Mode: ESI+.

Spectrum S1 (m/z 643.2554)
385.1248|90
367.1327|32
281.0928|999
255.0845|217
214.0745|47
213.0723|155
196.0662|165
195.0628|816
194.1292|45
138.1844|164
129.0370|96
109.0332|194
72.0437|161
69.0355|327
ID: Ion formula probably C28H44NaO15+. Elutes at 118 s.
Peaks:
- 213.0723 = C8H14NaO5+
Possible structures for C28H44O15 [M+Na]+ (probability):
- CC(O)CC(=O)OC(C)CC(=O)OC(C)CC(=O)OC(C)CC(=O)OC(C)CC(=O)OC(C)CC(=O)OC(C)CC(=O)O (0.43)
- something else (0.57)

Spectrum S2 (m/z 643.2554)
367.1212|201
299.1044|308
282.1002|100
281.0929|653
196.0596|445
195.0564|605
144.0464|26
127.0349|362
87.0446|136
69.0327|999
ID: Ion formula probably C28H44NaO15+. Elutes at 118 s.
Peaks:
- 127.0349 = C4H8NaO3+
- 87.0446 = C4H7O2+
- 69.0327 = C4H5O+
Possible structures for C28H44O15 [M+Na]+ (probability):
- CC(O)CC(=O)OC(C)CC(=O)OC(C)CC(=O)OC(C)CC(=O)OC(C)CC(=O)OC(C)CC(=O)OC(C)CC(=O)O (0.43)
- something else (0.57)

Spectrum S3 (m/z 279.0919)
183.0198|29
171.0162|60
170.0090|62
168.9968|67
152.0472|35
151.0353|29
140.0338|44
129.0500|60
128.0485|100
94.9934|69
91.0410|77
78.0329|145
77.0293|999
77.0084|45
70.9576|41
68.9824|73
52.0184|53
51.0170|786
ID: Ion formula probably C18H16OP+. A better scan would help confirm this. Much of the strong signal is not assigned to this ion. Elutes at 120 s.

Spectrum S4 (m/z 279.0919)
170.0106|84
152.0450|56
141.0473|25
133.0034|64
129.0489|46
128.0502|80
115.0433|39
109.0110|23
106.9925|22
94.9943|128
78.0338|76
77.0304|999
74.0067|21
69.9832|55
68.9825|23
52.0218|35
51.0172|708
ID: Ion formula probably C18H16OP+. A better scan would help confirm this. Much of the strong signal is not assigned to this ion. Elutes at 121 s.

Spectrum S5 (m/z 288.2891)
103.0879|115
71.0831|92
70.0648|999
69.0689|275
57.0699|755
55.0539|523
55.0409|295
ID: Ion formula probably C17H38NO2+. Elutes at 122 s.
Peaks:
- 70.0648 = C4H8N+
- 69.0689 = C5H9+
- 57.0699 = C4H9+
- 55.0539 = C4H7+
Possible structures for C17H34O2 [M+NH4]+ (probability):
- Isopropyl myristate, CCCCCCCCCCCCCC(=O)OC(C)C (0.14)
- Ethyl pentadecanoate, CCCCCCCCCCCCCCC(=O)OCC (0.05)
- Nonyl octanoate, CCCCCCCCCOC(=O)CCCCCCC (0.04)
- something else (0.77)

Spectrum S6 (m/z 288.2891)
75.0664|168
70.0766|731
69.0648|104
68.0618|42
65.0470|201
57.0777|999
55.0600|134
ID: Ion formula probably C17H38NO2+. A better scan would help confirm this. Much of the strong signal is not assigned to this ion. Elutes at 123 s.

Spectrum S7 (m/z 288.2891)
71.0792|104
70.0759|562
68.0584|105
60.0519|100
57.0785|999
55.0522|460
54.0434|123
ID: The ion is C17H38NO2+. A better scan would help confirm this. Much of the strong signal is not assigned to this ion. Elutes at 124 s.

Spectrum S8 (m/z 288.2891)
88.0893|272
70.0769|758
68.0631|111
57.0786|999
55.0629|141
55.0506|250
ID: The ion is C17H38NO2+. A better scan would help confirm this. Much of the strong signal is not assigned to this ion. Elutes at 125 s.

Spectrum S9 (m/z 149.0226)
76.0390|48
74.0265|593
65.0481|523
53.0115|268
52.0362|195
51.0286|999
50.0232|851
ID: Ion formula probably C8H5O3+. Much of the strong signal is not assigned to this ion. Elutes at 125 s.

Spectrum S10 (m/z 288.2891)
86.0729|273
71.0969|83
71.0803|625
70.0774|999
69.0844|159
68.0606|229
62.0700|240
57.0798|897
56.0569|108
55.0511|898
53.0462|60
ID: The ion is C17H38NO2+. A better scan would help confirm this. Much of the strong signal is not assigned to this ion. Elutes at 125 s.

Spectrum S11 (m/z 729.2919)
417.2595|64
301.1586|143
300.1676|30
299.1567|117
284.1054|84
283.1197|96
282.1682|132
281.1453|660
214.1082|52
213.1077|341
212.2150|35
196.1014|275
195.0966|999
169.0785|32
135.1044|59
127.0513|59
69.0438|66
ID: Small ions: 69.0438 C3H5N2+. Formula candidates: C40H46N2O9P+ (score 0.15, explains 97%). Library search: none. Elutes at 125 s.

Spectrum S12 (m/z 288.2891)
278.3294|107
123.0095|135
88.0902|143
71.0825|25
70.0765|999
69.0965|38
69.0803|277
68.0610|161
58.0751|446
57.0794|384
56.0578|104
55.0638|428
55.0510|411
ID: The ion is C17H38NO2+. A better scan would help confirm this. Much of the strong signal is not assigned to this ion. Elutes at 126 s.

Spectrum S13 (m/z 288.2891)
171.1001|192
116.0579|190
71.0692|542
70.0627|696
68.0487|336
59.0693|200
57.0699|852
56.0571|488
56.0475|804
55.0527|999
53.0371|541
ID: The ion is C17H38NO2+. A better scan would help confirm this. Much of the strong signal is not assigned to this ion. Elutes at 127 s.

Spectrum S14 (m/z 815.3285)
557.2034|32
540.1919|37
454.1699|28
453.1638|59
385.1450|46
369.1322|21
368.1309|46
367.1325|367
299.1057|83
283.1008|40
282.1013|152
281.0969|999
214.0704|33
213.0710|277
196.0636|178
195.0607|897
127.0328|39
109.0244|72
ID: [M+Na]+ of C36H56O19, probably CC(O)CC(=O)OC(C)CC(=O)OC(C)CC(=O)OC(C)CC(=O)OC(C)CC(=O)OC(C)CC(=O)OC(C)CC(=O)OC(C)CC(=O)OC(C)CC(=O)O. Elutes at 128 s.
Peaks:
- 195.0607 = C8H12NaO4+
- 109.0244 = C4H6NaO2+
Possible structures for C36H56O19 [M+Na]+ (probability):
- CC(O)CC(=O)OC(C)CC(=O)OC(C)CC(=O)OC(C)CC(=O)OC(C)CC(=O)OC(C)CC(=O)OC(C)CC(=O)OC(C)CC(=O)OC(C)CC(=O)O (0.74)
- something else (0.26)

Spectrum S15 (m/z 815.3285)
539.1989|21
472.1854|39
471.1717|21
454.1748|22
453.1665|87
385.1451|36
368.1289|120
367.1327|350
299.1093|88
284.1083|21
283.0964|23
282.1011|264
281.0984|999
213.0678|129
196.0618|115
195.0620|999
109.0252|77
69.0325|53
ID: [M+Na]+ of C36H56O19, probably CC(O)CC(=O)OC(C)CC(=O)OC(C)CC(=O)OC(C)CC(=O)OC(C)CC(=O)OC(C)CC(=O)OC(C)CC(=O)OC(C)CC(=O)OC(C)CC(=O)O. Elutes at 128 s.
Peaks:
- 195.0620 = C8H12NaO4+
- 109.0252 = C4H6NaO2+
Possible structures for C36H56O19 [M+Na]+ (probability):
- CC(O)CC(=O)OC(C)CC(=O)OC(C)CC(=O)OC(C)CC(=O)OC(C)CC(=O)OC(C)CC(=O)OC(C)CC(=O)OC(C)CC(=O)OC(C)CC(=O)O (0.74)
- something else (0.26)

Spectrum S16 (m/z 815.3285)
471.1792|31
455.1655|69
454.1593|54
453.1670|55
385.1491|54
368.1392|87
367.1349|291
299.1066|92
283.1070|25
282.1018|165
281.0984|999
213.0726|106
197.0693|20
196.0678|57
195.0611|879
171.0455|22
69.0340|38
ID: [M+Na]+ of C36H56O19, probably CC(O)CC(=O)OC(C)CC(=O)OC(C)CC(=O)OC(C)CC(=O)OC(C)CC(=O)OC(C)CC(=O)OC(C)CC(=O)OC(C)CC(=O)OC(C)CC(=O)O. Elutes at 129 s.
Peaks:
- 455.1655 = C23H28NaO8+
- 453.1670 = C20H30NaO10+
- 213.0726 = C8H14NaO5+
- 195.0611 = C8H12NaO4+
Possible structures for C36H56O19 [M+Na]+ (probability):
- CC(O)CC(=O)OC(C)CC(=O)OC(C)CC(=O)OC(C)CC(=O)OC(C)CC(=O)OC(C)CC(=O)OC(C)CC(=O)OC(C)CC(=O)OC(C)CC(=O)O (0.74)
- something else (0.26)

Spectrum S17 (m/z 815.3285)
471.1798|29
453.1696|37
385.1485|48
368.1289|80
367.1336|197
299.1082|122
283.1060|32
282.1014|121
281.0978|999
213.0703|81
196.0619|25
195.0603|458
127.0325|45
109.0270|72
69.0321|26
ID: [M+Na]+ of C36H56O19, probably CC(O)CC(=O)OC(C)CC(=O)OC(C)CC(=O)OC(C)CC(=O)OC(C)CC(=O)OC(C)CC(=O)OC(C)CC(=O)OC(C)CC(=O)OC(C)CC(=O)O. Elutes at 130 s.
Peaks:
- 213.0703 = C17H9+
- 195.0603 = C8H12NaO4+
Possible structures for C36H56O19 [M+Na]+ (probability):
- CC(O)CC(=O)OC(C)CC(=O)OC(C)CC(=O)OC(C)CC(=O)OC(C)CC(=O)OC(C)CC(=O)OC(C)CC(=O)OC(C)CC(=O)OC(C)CC(=O)O (0.74)
- something else (0.26)

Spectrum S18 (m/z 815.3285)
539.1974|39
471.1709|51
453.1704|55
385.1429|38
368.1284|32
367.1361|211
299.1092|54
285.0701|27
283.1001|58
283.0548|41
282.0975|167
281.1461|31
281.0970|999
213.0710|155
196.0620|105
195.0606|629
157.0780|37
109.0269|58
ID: [M+Na]+ of C36H56O19, probably CC(O)CC(=O)OC(C)CC(=O)OC(C)CC(=O)OC(C)CC(=O)OC(C)CC(=O)OC(C)CC(=O)OC(C)CC(=O)OC(C)CC(=O)OC(C)CC(=O)O. Elutes at 130 s.
Peaks:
- 195.0606 = C8H12NaO4+
Possible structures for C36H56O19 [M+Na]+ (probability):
- CC(O)CC(=O)OC(C)CC(=O)OC(C)CC(=O)OC(C)CC(=O)OC(C)CC(=O)OC(C)CC(=O)OC(C)CC(=O)OC(C)CC(=O)OC(C)CC(=O)O (0.74)
- something else (0.26)

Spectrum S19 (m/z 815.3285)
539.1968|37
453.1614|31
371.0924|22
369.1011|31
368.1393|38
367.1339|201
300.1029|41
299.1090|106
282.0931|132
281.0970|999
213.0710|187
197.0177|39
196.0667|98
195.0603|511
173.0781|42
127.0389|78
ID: [M+Na]+ of C36H56O19, probably CC(O)CC(=O)OC(C)CC(=O)OC(C)CC(=O)OC(C)CC(=O)OC(C)CC(=O)OC(C)CC(=O)OC(C)CC(=O)OC(C)CC(=O)OC(C)CC(=O)O. Elutes at 130 s.
Peaks:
- 195.0603 = C8H12NaO4+
- 173.0781 = C6H14NaO4+
- 127.0389 = C6H7O3+
Possible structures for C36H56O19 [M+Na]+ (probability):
- CC(O)CC(=O)OC(C)CC(=O)OC(C)CC(=O)OC(C)CC(=O)OC(C)CC(=O)OC(C)CC(=O)OC(C)CC(=O)OC(C)CC(=O)OC(C)CC(=O)O (0.73)
- something else (0.27)

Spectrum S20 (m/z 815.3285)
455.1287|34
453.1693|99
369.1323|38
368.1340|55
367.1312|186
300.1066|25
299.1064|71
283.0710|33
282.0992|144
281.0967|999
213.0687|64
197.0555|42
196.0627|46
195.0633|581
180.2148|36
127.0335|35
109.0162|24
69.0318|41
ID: [M+Na]+ of C36H56O19, probably CC(O)CC(=O)OC(C)CC(=O)OC(C)CC(=O)OC(C)CC(=O)OC(C)CC(=O)OC(C)CC(=O)OC(C)CC(=O)OC(C)CC(=O)OC(C)CC(=O)O. Elutes at 131 s.
Peaks:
- 453.1693 = C20H30NaO10+
- 197.0555 = C11H10NaO2+
Possible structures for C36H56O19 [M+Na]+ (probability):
- CC(O)CC(=O)OC(C)CC(=O)OC(C)CC(=O)OC(C)CC(=O)OC(C)CC(=O)OC(C)CC(=O)OC(C)CC(=O)OC(C)CC(=O)OC(C)CC(=O)O (0.74)
- something else (0.26)

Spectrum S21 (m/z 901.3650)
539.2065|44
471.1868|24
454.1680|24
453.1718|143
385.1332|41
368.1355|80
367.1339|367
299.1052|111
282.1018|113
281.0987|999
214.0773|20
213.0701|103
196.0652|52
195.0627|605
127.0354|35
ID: [M+Na]+ of C40H62O21, probably CC(O)CC(=O)OC(C)CC(=O)OC(C)CC(=O)OC(C)CC(=O)OC(C)CC(=O)OC(C)CC(=O)OC(C)CC(=O)OC(C)CC(=O)OC(C)CC(=O)OC(C)CC(=O)O. Elutes at 132 s.
Peaks:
- 213.0701 = C17H9+
Possible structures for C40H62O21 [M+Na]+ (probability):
- CC(O)CC(=O)OC(C)CC(=O)OC(C)CC(=O)OC(C)CC(=O)OC(C)CC(=O)OC(C)CC(=O)OC(C)CC(=O)OC(C)CC(=O)OC(C)CC(=O)OC(C)CC(=O)O (0.75)
- something else (0.25)

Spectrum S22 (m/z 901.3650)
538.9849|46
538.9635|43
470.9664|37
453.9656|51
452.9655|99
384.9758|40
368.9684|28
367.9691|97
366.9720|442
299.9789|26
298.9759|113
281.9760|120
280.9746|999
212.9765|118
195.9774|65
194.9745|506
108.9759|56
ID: [M+Na]+ of C40H62O21, probably CC(O)CC(=O)OC(C)CC(=O)OC(C)CC(=O)OC(C)CC(=O)OC(C)CC(=O)OC(C)CC(=O)OC(C)CC(=O)OC(C)CC(=O)OC(C)CC(=O)OC(C)CC(=O)O. A better scan would help confirm this. Elutes at 133 s.
Peaks:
- 108.9759 = CHO6+
Possible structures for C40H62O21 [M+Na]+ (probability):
- CC(O)CC(=O)OC(C)CC(=O)OC(C)CC(=O)OC(C)CC(=O)OC(C)CC(=O)OC(C)CC(=O)OC(C)CC(=O)OC(C)CC(=O)OC(C)CC(=O)OC(C)CC(=O)O (0.72)
- something else (0.28)

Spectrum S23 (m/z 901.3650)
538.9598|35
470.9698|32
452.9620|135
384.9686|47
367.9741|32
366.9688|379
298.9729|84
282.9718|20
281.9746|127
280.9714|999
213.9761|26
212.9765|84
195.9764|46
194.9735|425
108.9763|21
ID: [M+Na]+ of C40H62O21, probably CC(O)CC(=O)OC(C)CC(=O)OC(C)CC(=O)OC(C)CC(=O)OC(C)CC(=O)OC(C)CC(=O)OC(C)CC(=O)OC(C)CC(=O)OC(C)CC(=O)OC(C)CC(=O)O. A better scan would help confirm this. Elutes at 133 s.
Peaks:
- 298.9729 = C3H7O16+
- 280.9714 = C5H6NaO12+
- 194.9735 = C2H4NaO9+
Possible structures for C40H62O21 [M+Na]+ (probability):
- CC(O)CC(=O)OC(C)CC(=O)OC(C)CC(=O)OC(C)CC(=O)OC(C)CC(=O)OC(C)CC(=O)OC(C)CC(=O)OC(C)CC(=O)OC(C)CC(=O)OC(C)CC(=O)O (0.72)
- something else (0.28)

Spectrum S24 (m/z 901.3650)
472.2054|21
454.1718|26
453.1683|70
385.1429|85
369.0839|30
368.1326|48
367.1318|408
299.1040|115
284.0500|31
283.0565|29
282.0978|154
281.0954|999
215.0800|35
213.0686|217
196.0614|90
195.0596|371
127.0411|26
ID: [M+Na]+ of C40H62O21, probably CC(O)CC(=O)OC(C)CC(=O)OC(C)CC(=O)OC(C)CC(=O)OC(C)CC(=O)OC(C)CC(=O)OC(C)CC(=O)OC(C)CC(=O)OC(C)CC(=O)OC(C)CC(=O)O. Elutes at 135 s.
Possible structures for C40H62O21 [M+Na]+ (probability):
- CC(O)CC(=O)OC(C)CC(=O)OC(C)CC(=O)OC(C)CC(=O)OC(C)CC(=O)OC(C)CC(=O)OC(C)CC(=O)OC(C)CC(=O)OC(C)CC(=O)OC(C)CC(=O)O (0.74)
- something else (0.26)

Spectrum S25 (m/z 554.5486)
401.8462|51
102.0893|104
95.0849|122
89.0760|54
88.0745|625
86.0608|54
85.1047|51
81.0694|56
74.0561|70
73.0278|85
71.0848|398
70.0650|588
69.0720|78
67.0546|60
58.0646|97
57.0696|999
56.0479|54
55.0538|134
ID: Ion formula probably C35H72NO3+. Elutes at 136 s.
Peaks:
- 95.0849 = C7H11+
- 81.0694 = C6H9+
- 73.0278 = C3H5O2+
- 71.0848 = C5H11+
- 67.0546 = C5H7+
- 57.0696 = C4H9+
- 55.0538 = C4H7+

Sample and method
Species: Antarctic bacteria
Mass spectrometer: Agilent QTOF
Sample: medium: CGA
Data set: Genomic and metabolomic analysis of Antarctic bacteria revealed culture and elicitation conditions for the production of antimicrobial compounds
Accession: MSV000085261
